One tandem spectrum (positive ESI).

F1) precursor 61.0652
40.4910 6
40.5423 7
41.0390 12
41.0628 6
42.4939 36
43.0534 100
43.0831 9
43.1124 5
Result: C3H9O+; most likely C3H8O as [M+H]+. No structure assigned. This scan alone may not settle the call. Confidence 0.71. RT = 17.0 min.
Peak assignments: 43.0534 C3H7+ loss of H2O
Ranked candidates for C3H8O [M+H]+: Methoxyethane, CCOC 26%; propan-2-ol, CC(C)O 15%; 1-propanol, CCCO 7%; none of these 52%

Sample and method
Sample origin: Fraxinus excelsior
Mass spectrometer: 6520 Q-TOF LC/MS (Agilent)
Study design: Untargeted leaf metabolomics of ash (Fraxinus excelsior) trees with low or high susceptibility to ash dieback caused by Hymenoscyphus fraxineus. Five tolerant and five susceptible genotypes were each sampled in triplicate to find discriminating features such as iridoid glycosides.
This injection: health: low susceptibility to ash dieback (tolerant); genotype: tree genotype D; extract: 80% methanol; material: leaf
Project: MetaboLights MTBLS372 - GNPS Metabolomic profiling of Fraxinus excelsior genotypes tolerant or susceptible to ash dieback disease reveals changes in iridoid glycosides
Tags: Fraxinus excelsior
